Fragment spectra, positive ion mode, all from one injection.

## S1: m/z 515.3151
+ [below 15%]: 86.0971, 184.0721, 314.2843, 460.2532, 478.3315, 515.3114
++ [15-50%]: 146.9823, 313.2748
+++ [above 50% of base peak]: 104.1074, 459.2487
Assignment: Small ions: 104.1074 C5H14NO+, 86.0971 C5H12N+. RT 6.4 min.

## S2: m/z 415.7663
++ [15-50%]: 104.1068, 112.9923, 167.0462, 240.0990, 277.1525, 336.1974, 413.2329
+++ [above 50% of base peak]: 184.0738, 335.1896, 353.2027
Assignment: Small ions: 104.1068 C5H14NO+. RT 6.4 min.

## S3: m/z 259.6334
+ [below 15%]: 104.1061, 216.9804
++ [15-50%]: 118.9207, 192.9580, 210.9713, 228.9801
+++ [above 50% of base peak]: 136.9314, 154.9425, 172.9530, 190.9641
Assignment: Likely inorganic or metal-containing ion. RT 6.5 min.

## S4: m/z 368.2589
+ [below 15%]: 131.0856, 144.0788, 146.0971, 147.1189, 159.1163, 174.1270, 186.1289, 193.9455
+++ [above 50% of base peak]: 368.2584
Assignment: Ion formula probably C24H34NO2+. This scan alone may not settle the call. RT 6.8 min.

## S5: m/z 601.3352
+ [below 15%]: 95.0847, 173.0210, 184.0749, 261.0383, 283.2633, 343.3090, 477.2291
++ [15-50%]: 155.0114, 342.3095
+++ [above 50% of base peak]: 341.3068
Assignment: Likely the lipid LPI 18:0 (C27H53O12P, [M+H]+). RT 6.9 min.
Annotated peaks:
  341.3068: C21H41O3+
  283.2633: C18H35O2+
  261.0383: C6H14O9P+
  155.0114: C3H8O5P+

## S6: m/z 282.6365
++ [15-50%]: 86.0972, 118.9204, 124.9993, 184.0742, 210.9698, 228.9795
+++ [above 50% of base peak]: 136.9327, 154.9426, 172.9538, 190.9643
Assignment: Likely inorganic or metal-containing ion. RT 6.9 min.

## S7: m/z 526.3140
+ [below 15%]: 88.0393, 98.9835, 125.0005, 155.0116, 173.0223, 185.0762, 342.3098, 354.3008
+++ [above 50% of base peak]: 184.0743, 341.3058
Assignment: Tentatively the lipid LPS 18:0 (C24H48NO9P, [M+H]+). RT 6.9 min.
Annotated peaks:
  354.3008: C21H40NO3+
  341.3058: C21H41O3+
  184.0743: C5H15NO4P+
  173.0223: C3H10O6P+
  155.0116: C3H8O5P+
  125.0005: C2H6O4P+
  98.9835: H4O4P+

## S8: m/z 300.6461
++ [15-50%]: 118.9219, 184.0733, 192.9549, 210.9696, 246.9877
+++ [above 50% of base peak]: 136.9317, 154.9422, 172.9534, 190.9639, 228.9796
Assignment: Likely inorganic or metal-containing ion. RT 6.9 min.

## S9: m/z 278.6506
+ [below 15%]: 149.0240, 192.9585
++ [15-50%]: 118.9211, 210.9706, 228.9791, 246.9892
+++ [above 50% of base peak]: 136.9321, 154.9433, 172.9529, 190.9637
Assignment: Likely inorganic or metal-containing ion. RT 7.0 min.

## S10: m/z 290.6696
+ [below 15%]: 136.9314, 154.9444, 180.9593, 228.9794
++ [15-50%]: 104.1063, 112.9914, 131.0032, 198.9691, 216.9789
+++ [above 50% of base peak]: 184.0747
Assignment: No confident match or formula. RT 7.0 min.

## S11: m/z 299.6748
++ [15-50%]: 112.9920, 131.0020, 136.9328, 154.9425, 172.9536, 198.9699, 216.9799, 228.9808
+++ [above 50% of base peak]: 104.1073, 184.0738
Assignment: No confident match or formula. RT 7.0 min.

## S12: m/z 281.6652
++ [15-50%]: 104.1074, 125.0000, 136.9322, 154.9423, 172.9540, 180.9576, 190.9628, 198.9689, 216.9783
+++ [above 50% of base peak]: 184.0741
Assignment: No confident match or formula. RT 7.0 min.

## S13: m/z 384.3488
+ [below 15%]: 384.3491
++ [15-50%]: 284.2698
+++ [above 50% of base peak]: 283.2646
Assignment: Ion formula probably C23H46NO3+. RT 7.1 min.
Annotated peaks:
  384.3491: precursor
  283.2646: C18H35O2+

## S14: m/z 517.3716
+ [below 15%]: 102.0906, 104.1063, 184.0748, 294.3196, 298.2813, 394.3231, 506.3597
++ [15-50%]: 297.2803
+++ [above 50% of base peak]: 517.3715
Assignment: Ion formula probably C26H54NaO8+. This ion alone may not settle the call. RT 7.2 min.
Annotated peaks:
  517.3715: precursor
  297.2803: C19H37O2+
  184.0748: C9H12O4+•

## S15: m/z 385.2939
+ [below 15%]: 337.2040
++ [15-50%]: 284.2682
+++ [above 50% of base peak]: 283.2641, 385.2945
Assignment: Tentative formulas, best first: C22H41O5+ (score 0.09, explains 48%). RT 7.2 min.

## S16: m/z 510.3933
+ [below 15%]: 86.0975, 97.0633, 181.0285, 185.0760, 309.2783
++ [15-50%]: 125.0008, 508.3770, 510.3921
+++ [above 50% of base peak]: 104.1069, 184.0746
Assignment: Likely the lipid LPC O-18:0 (C26H56NO6P, [M+H]+). RT 7.2 min.
Annotated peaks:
  510.3921: precursor
  184.0746: C5H15NO4P+
  125.0008: C2H6O4P+
  104.1069: C5H14NO+
  86.0975: C5H12N+

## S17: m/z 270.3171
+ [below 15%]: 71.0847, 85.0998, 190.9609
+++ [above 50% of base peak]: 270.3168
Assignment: Ion formula probably C18H40N+. This scan alone may not settle the call. RT 7.3 min.

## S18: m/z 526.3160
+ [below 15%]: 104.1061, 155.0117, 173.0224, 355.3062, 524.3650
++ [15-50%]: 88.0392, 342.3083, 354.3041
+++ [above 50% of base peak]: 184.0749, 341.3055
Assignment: Tentatively the lipid LPS 18:0 (C24H48NO9P, [M+H]+). RT 7.3 min.
Annotated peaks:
  354.3041: C21H40NO3+
  341.3055: C21H41O3+
  184.0749: C5H15NO4P+
  173.0224: C3H10O6P+
  155.0117: C3H8O5P+
  88.0392: C3H6NO2+

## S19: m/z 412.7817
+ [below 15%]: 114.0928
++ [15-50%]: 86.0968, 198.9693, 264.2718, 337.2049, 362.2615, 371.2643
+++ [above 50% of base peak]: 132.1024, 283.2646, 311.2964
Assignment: Small ions: 114.0928 C6H12NO+, 86.0968 C5H12N+. RT 7.3 min.

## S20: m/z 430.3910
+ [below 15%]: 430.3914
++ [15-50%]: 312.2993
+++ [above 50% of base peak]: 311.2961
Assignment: [M]+ of C25H52NO4; a weak lead is bis(2-hydroxyethyl)-methyl-(2-octadecanoyloxyethyl)azanium, CCCCCCCCCCCCCCCCCC(=O)OCC[N+](C)(CCO)CCO or something close to it. RT 7.4 min.
Candidates, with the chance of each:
  bis(2-hydroxyethyl)-methyl-(2-octadecanoyloxyethyl)azanium, CCCCCCCCCCCCCCCCCC(=O)OCC[N+](C)(CCO)CCO as [M]+, p=62%
  2-(2-prop-2-enoxyethoxy)ethyl octadecanoate, C=CCOCCOCCOC(=O)CCCCCCCCCCCCCCCCC as [M+NH4]+, p=4%
  2-[2-[2-(methylamino)ethoxy]ethoxy]ethyl octadecanoate, CCCCCCCCCCCCCCCCCC(=O)OCCOCCOCCNC as [M+H]+, p=3%
  not listed, p=31%
Annotated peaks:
  430.3914: precursor
  311.2961: C20H39O2+

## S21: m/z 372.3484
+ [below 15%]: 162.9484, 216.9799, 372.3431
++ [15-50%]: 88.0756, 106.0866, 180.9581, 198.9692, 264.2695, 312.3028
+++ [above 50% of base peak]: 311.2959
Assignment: C22H46NO3+; most likely C22H45NO3 as [M+H]+. No structure assigned. Likely class: Fatty Acyls. RT 7.4 min.
Candidates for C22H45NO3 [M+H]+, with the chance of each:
  N,N-bis(2-hydroxyethyl)octadecanamide, CCCCCCCCCCCCCCCCCC(=O)N(CCO)CCO, p=23%
  2-(2-aminoethoxy)ethyl octadecanoate, CCCCCCCCCCCCCCCCCC(=O)OCCOCCN, p=5%
  not listed, p=72%
Annotated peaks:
  311.2959: C20H39O2+ (loss of C2H7NO)
  106.0866: C4H12NO2+
  88.0756: C4H10NO+

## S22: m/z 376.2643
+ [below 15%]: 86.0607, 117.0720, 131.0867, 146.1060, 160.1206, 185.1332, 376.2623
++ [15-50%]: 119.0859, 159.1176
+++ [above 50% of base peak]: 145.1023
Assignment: Ion formula probably C26H34NO+. RT 7.5 min.
Annotated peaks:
  376.2623: precursor
  185.1332: C14H17+
  159.1176: C12H15+
  145.1023: C11H13+
  131.0867: C10H11+
  119.0859: C9H11+
  86.0607: C4H8NO+

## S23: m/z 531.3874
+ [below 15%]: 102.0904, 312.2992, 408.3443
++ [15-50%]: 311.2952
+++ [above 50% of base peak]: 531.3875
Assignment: C27H56NaO8+; most likely C27H56O8 as [M+Na]+. No structure assigned. Likely class: Organooxygen compounds. This ion alone may not settle the call. RT 7.5 min.
Annotated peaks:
  531.3875: precursor
  311.2952: C20H39O2+

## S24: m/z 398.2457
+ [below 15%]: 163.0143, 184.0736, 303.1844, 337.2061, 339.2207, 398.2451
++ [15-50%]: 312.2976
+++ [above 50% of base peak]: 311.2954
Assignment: Composition C26H33NNaO+; not identified further. This ion alone may not settle the call. Some main peaks are unassigned, so the spectrum may be mixed. RT 7.7 min.

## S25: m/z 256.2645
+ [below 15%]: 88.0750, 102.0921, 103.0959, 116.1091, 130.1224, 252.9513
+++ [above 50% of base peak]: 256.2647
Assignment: Likely Palmitamide, CCCCCCCCCCCCCCCC(N)=O or a close isomer (C16H33NO, [M+H]+). Likely class: Fatty Acyls. RT 7.7 min.
Candidates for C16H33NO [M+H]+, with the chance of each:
  Palmitamide, CCCCCCCCCCCCCCCC(N)=O, p=74%
  not listed, p=26%
Annotated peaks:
  256.2647: precursor
  130.1224: C7H16NO+
  102.0921: C5H12NO+
  88.0750: C4H10NO+

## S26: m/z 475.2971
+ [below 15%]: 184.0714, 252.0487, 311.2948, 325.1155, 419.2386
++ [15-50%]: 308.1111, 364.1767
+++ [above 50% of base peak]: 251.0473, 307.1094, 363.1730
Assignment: C28H44O4P+; most likely C28H43O4P as [M+H]+. No structure assigned. Likely class: Organic phosphoric acids and derivatives. RT 7.7 min.
Candidates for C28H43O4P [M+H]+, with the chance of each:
  bis(2,4-ditert-butylphenyl) hydrogen phosphate, CC(C)(C)c1ccc(OP(=O)(O)Oc2ccc(C(C)(C)C)cc2C(C)(C)C)c(C(C)(C)C)c1, p=30%
  bis(2,6-ditert-butylphenyl) hydrogen phosphate, CC(C)(C)c1cccc(C(C)(C)C)c1OP(=O)(O)Oc1c(C(C)(C)C)cccc1C(C)(C)C, p=7%
  CC(C)(C)CC(C)(C)c1ccc(OP(=O)(O)Oc2ccc(C(C)(C)CC(C)(C)C)cc2)cc1, p=4%
  bis(3,5-ditert-butylphenyl) hydrogen phosphate, CC(C)(C)c1cc(OP(=O)(O)Oc2cc(C(C)(C)C)cc(C(C)(C)C)c2)cc(C(C)(C)C)c1, p=3%
  not listed, p=56%
Annotated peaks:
  419.2386: C24H36O4P+ (loss of C4H8)
  363.1730: C20H28O4P+
  307.1094: C16H20O4P+
  251.0473: C12H12O4P+

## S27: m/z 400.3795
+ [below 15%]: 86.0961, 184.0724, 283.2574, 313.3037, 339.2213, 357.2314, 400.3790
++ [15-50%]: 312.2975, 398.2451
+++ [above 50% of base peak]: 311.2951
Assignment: Ion formula probably C24H50NO3+. This scan alone may not settle the call. RT 7.8 min.
Candidates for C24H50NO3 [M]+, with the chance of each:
  2-hydroxyethyl-dimethyl-(2-octadecanoyloxyethyl)azanium, CCCCCCCCCCCCCCCCCC(=O)OCC[N+](C)(C)CCO, p=33%
  not listed, p=67%
Annotated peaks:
  400.3790: precursor
  311.2951: C20H39O2+ (loss of C4H11NO)

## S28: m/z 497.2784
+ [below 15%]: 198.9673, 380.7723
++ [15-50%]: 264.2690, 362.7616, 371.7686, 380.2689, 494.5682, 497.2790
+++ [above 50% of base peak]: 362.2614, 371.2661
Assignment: Tentatively Cc1c(C)c(S(=O)(=O)NC(N)=NCCCC(N)C(=O)OC(C)(C)C)c(C)c2c1OC(C)(C)CC2 (C24H40N4O5S, [M+H]+). This scan alone may not settle the call. RT 7.8 min.
Candidates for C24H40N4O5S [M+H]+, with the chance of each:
  Cc1c(C)c(S(=O)(=O)NC(N)=NCCCC(N)C(=O)OC(C)(C)C)c(C)c2c1OC(C)(C)CC2, p=51%
  not listed, p=49%
Annotated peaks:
  497.2790: precursor
  380.2689: C21H36N2O4+•
  371.2661: C18H35N4O4+
  264.2690: C18H34N+

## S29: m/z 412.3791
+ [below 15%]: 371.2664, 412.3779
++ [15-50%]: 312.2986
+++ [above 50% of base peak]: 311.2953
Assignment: Ion formula probably C25H50NO3+. This ion alone may not settle the call. RT 7.8 min.
Annotated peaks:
  412.3779: precursor
  311.2953: C20H39O2+

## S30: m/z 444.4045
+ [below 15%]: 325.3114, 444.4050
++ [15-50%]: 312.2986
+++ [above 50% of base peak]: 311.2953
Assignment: Ion formula probably C26H54NO4+. RT 7.9 min.
Candidates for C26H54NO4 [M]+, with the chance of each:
  CCCCCCCCCCCCCCCCCC(=O)OCC[N+](C)(C)CCOCCO (in silico), p=11%
  not listed, p=89%
Annotated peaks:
  444.4050: precursor
  325.3114: C21H41O2+
  311.2953: C20H39O2+

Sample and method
Species: Mus musculus
Acquired on: impact
Preparation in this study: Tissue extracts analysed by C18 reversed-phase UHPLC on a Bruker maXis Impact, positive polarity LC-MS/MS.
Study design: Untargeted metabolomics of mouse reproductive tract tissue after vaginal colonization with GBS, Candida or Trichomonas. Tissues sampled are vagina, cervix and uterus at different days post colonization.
Material: uterus
Method: C18 RP-UHPLC positive maXis Impact
Treatment: Trichomonas colonization
Tags: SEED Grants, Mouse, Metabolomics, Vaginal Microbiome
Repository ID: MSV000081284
